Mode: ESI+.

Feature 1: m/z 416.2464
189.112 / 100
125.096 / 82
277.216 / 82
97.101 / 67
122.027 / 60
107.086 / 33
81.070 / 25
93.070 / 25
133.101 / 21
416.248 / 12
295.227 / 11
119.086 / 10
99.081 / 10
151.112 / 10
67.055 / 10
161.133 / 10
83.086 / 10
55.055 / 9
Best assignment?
C21H38NO5S+; most likely C21H37NO5S as [M+H]+. No structure assigned. Estimated probability 0.70. RT 4.5 min.
Peak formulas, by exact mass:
  55.055 C4H7+
  67.055 C5H7+
  81.070 C6H9+
  83.086 C6H11+
  93.070 C7H9+
  97.101 C7H13+
  99.081 C6H11O+
  107.086 C8H11+
  119.086 C9H11+
  122.027 C3H8NO2S+
  125.096 C8H13O+
  133.101 C10H13+
  151.112 C10H15O+
  161.133 C12H17+
  189.112 C9H17O4+
  277.216 C18H29O2+
  295.227 C18H31O3+
  416.248 C21H38NO5S+ (precursor)
Candidates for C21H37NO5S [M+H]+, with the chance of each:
  CCCCCC=CC(CC(=O)CCCCCCCC(=O)O)SCC(N)C(=O)O (in silico), p=15%
  none of these, p=85%

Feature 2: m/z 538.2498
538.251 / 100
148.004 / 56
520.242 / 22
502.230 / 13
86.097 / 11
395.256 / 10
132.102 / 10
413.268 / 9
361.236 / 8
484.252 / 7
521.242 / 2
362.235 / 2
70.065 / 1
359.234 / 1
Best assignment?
Losses from the precursor: 2 H2O to 502.230. By mass alone: 132.102 C6H14NO2+, 86.097 C5H12N+. No confident formula. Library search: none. RT 4.6 min.

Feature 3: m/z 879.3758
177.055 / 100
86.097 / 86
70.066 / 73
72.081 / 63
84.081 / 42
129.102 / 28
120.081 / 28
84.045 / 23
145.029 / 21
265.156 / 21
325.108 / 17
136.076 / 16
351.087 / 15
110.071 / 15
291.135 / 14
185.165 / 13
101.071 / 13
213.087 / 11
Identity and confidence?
By mass alone: 136.076 C8H10NO+, 120.081 C8H10N+, 110.071 C5H8N3+, 101.071 C4H9N2O+, 86.097 C5H12N+, 84.081 C5H10N+, 84.045 C4H6NO+, 72.081 C4H10N+, 70.066 C4H8N+. No confident formula. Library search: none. RT 4.5 min.

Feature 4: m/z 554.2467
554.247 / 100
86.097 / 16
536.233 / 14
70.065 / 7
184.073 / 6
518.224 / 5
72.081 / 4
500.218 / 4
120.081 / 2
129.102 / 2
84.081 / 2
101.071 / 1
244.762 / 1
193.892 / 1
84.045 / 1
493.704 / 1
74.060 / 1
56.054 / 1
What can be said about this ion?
Formula candidates: C23H40NO14+ (68% of fragment height). The first would be C23H39NO14 as [M+H]+. Under C23H40NO14+: fragments: 536.233 C23H38NO13+, 518.224 C23H36NO12+, 120.081 C8H10N+, 86.097 C5H12N+, 84.081 C5H10N+, 84.045 C4H6NO+, 74.060 C3H8NO+, 72.081 C4H10N+, 70.065 C4H8N+. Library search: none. RT 4.4 min.

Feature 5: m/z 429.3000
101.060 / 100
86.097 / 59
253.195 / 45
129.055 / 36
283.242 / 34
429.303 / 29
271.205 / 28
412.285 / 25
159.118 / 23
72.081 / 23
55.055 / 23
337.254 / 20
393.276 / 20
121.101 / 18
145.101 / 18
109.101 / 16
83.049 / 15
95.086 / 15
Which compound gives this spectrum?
Losses from the precursor: C6H10O4 to 283.242. By mass alone: 159.118 C12H15+, 145.101 C11H13+, 129.055 C6H9O3+, 121.101 C9H13+, 109.101 C8H13+, 101.060 C5H9O2+, 95.086 C7H11+, 86.097 C5H12N+, 83.049 C5H7O+, 72.081 C4H10N+, 55.055 C4H7+. No confident formula. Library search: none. RT 4.5 min.

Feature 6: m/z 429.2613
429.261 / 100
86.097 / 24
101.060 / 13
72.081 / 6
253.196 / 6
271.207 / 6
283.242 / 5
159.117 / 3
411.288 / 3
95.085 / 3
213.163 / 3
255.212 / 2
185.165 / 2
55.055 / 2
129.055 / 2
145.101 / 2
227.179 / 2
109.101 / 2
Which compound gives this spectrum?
By mass alone: 159.117 C12H15+, 145.101 C11H13+, 129.055 C6H9O3+, 109.101 C8H13+, 101.060 C5H9O2+, 95.085 C7H11+, 86.097 C5H12N+, 72.081 C4H10N+, 55.055 C4H7+. No confident formula. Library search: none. RT 4.6 min.

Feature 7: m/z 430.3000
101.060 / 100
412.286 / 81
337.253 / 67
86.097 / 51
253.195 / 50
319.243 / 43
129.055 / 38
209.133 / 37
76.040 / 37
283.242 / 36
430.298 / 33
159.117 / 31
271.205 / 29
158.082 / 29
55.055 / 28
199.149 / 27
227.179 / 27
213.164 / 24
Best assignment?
By mass alone: 159.117 C12H15+, 158.082 C7H12NO3+, 129.055 C6H9O3+, 101.060 C5H9O2+, 86.097 C5H12N+, 76.040 C2H6NO2+, 55.055 C4H7+. No confident formula. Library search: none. RT 4.5 min.

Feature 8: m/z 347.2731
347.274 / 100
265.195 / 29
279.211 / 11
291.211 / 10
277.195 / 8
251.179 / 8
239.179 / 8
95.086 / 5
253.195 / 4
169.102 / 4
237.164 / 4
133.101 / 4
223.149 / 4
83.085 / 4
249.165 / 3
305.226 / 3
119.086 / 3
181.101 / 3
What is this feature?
Ion formula probably C26H35+. This scan alone may not settle the call. Estimated probability 0.84. RT 4.5 min.
Peak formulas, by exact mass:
  83.085 C6H11+
  95.086 C7H11+
  119.086 C9H11+
  133.101 C10H13+
  169.102 C13H13+
  181.101 C14H13+
  223.149 C17H19+
  237.164 C18H21+
  249.165 C19H21+ (C7H14 lost)
  251.179 C19H23+ (C7H12 lost)
  253.195 C19H25+ (C7H10 lost)
  265.195 C20H25+ (C6H10 lost)
  277.195 C21H25+ (C5H10 lost)
  279.211 C21H27+ (C5H8 lost)
  291.211 C22H27+ (C4H8 lost)
  305.226 C23H29+ (C3H6 lost)
  347.274 C26H35+ (precursor)

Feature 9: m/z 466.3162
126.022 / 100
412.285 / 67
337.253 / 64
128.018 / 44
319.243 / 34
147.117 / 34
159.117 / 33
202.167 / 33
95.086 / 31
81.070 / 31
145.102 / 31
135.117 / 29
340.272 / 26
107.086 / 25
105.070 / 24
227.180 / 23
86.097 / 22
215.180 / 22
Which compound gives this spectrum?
The ion is C26H44NO6+. Estimated probability 1.00. RT 4.5 min.
Peak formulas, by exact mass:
  81.070 C6H9+
  86.097 C5H12N+
  95.086 C7H11+
  105.070 C8H9+
  107.086 C8H11+
  135.117 C10H15+
  145.102 C11H13+
  147.117 C11H15+
  159.117 C12H15+
  215.180 C16H23+
  227.180 C17H23+
  319.243 C24H31+
  337.253 C24H33O+
  412.285 C26H38NO3+ (3 H2O lost)

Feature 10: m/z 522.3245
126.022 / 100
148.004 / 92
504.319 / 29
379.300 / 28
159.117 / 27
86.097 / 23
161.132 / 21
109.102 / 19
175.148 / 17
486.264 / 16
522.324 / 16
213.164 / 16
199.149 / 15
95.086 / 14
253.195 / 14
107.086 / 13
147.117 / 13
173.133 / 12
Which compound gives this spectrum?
The ion is C29H48NO5S+. This scan alone may not settle the call. Estimated probability 0.91. RT 4.5 min.
Peak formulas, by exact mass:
  86.097 C5H12N+
  95.086 C7H11+
  107.086 C8H11+
  109.102 C8H13+
  126.022 C2H8NO3S+
  147.117 C11H15+
  159.117 C12H15+
  161.132 C12H17+
  173.133 C13H17+
  175.148 C13H19+
  199.149 C15H19+
  213.164 C16H21+
  253.195 C19H25+
  379.300 C27H39O+
  522.324 C29H48NO5S+ (precursor)

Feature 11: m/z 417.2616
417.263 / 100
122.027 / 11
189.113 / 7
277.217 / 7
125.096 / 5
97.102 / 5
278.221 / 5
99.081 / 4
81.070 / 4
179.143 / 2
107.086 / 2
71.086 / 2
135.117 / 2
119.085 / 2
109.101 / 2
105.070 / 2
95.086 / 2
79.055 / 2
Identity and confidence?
By mass alone: 135.117 C10H15+, 125.096 C8H13O+, 119.085 C9H11+, 109.101 C8H13+, 107.086 C8H11+, 105.070 C8H9+, 99.081 C6H11O+, 97.102 C7H13+, 95.086 C7H11+, 81.070 C6H9+, 79.055 C6H7+, 71.086 C5H11+. No confident formula. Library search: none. RT 4.6 min.

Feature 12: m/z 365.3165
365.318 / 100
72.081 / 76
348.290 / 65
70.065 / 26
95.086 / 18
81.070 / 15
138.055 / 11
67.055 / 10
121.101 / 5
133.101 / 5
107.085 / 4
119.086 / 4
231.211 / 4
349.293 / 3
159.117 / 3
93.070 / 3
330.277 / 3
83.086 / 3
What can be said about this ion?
A weak lead: FA 18:3;O amide of putrescine, C22H40N2O2, [M+H]+. Estimated probability 0.84. RT 4.6 min.
Peak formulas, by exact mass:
  67.055 C5H7+
  70.065 C4H8N+
  72.081 C4H10N+
  81.070 C6H9+
  93.070 C7H9+
  95.086 C7H11+
  107.085 C8H11+
  119.086 C9H11+
  121.101 C9H13+
  133.101 C10H13+
  138.055 C7H8NO2+
  159.117 C12H15+
  231.211 C17H27+
  348.290 C22H38NO2+ (NH3 lost)
  365.318 C22H41N2O2+ (precursor)

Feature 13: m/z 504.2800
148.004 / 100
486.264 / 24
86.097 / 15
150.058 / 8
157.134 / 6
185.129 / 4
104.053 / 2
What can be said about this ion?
By mass alone: 157.134 C8H17N2O+, 86.097 C5H12N+. No confident formula. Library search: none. RT 4.6 min.

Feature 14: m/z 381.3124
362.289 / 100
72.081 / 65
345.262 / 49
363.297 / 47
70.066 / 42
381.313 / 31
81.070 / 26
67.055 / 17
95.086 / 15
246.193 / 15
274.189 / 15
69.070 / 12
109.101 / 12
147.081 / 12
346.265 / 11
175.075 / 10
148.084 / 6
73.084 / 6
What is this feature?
Ion formula probably C22H41N2O3+. This scan alone may not settle the call. RT 4.5 min.

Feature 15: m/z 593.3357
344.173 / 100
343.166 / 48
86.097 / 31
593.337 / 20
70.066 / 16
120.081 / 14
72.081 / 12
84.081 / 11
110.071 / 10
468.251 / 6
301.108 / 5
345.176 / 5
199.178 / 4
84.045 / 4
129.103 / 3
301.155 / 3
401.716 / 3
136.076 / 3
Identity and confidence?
C33H45N4O6+; most likely C33H44N4O6 as [M+H]+. No structure assigned. Estimated probability 0.71. RT 4.5 min.
Peak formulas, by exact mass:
  70.066 C4H8N+
  72.081 C4H10N+
  84.081 C5H10N+
  86.097 C5H12N+
  110.071 C5H8N3+
  120.081 C8H10N+
  343.166 C19H23N2O4+
  344.173 C19H24N2O4+•
  468.251 C26H34N3O5+
  593.337 C33H45N4O6+ (precursor)
Candidates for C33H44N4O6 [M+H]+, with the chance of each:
  CCC1=C(C)C(Cc2[nH]c(C=C3N=C(CC4NC(=O)C(C)C4CC)C(C)=C3CCC(=O)O)c(CCC(=O)O)c2C)NC1=O (in silico), p=16%
  none of these, p=84%

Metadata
Source: Mus musculus
Instrument: Q Exactive
This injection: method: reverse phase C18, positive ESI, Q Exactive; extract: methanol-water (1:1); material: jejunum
Data set: ABX 3D Mouse Plates 1-16
Accession: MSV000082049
